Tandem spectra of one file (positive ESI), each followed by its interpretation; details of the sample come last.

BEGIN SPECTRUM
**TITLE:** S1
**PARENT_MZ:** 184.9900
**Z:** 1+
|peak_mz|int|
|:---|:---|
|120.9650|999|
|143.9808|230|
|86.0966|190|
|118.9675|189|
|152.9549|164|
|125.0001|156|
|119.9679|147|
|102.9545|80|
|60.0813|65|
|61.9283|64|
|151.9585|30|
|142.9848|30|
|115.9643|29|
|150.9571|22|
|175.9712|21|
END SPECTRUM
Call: Reads as inorganic or metal-containing ion. RT = 477 s

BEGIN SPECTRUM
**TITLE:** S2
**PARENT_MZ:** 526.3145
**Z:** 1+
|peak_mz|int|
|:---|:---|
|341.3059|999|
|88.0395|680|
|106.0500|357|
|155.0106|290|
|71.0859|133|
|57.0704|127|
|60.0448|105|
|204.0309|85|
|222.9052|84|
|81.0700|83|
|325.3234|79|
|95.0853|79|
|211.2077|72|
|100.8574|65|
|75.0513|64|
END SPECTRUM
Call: A weak lead: LPS 18:0, C24H48NO9P, [M+H]+. RT = 478 s.
Assigned peaks: 341.3059 = C21H41O3+ (C3H8NO6P lost) | 155.0106 = C3H8O5P+ | 106.0500 = C3H8NO3+ | 95.0853 = C7H11+ | 88.0395 = C3H6NO2+ | 81.0700 = C6H9+ | 71.0859 = C5H11+ | 60.0448 = C2H6NO+ | 57.0704 = C4H9+

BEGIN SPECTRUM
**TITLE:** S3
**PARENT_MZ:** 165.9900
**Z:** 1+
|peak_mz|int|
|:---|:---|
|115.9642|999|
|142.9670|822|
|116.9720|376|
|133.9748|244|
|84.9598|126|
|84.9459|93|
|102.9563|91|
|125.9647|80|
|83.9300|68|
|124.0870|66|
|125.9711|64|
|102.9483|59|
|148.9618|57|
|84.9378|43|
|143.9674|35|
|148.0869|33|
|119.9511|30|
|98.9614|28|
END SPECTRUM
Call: Reads as inorganic or metal-containing ion. RT = 479 s

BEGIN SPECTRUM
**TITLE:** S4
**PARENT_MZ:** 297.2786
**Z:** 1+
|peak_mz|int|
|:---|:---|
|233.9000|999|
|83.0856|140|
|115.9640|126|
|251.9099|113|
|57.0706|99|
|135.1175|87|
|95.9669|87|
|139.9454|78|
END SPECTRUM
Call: Best ion formula, uncertain: C19H37O2+. This spectrum alone may not be enough to confirm it. Much of the strong signal is not assigned to this ion. RT = 480 s

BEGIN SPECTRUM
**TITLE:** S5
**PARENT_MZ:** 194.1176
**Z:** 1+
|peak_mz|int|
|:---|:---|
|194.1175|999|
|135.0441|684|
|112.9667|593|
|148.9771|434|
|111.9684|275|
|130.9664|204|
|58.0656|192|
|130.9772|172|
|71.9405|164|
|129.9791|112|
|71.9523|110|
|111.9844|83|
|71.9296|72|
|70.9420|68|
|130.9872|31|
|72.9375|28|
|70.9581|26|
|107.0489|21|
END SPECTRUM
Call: [M]+ of C11H16NO2; best candidate, uncertain: (4-carboxyphenyl)methyl-trimethylazanium, C[N+](C)(C)Cc1ccc(C(=O)O)cc1. Much of the strong signal is not assigned to this ion. RT = 480 s

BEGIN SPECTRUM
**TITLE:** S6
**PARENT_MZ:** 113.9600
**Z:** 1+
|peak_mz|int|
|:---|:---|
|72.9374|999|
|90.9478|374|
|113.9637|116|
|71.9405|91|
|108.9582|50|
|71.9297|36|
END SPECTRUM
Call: Reads as inorganic or metal-containing ion. RT = 482 s

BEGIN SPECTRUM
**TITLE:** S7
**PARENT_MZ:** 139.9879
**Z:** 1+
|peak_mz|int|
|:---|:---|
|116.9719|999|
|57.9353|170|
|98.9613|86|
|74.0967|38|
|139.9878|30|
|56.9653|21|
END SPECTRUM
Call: Reads as inorganic or metal-containing ion. A better scan would help confirm this. RT = 483 s

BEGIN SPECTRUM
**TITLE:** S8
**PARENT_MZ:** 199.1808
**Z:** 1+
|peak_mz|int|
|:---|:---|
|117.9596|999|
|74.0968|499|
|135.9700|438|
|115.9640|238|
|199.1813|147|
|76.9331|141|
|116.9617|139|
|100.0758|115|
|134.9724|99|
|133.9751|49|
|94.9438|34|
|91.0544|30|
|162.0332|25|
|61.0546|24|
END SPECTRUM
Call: Likely formula C11H22N2O ([M+H]+, ion C11H23N2O+). Much of the strong signal is not assigned to this ion. RT = 484 s

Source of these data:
Organism or sample type: Mus musculus
MS platform: Q Exactive
Preparation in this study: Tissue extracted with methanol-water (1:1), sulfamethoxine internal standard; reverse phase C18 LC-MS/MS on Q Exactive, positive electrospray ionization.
This injection: extract: methanol-water (1:1); sex: female; material: vagina; method: C18 reverse phase, positive ESI, Q Exactive
Data set: ABX 3D Mouse Plates 17-21
MassIVE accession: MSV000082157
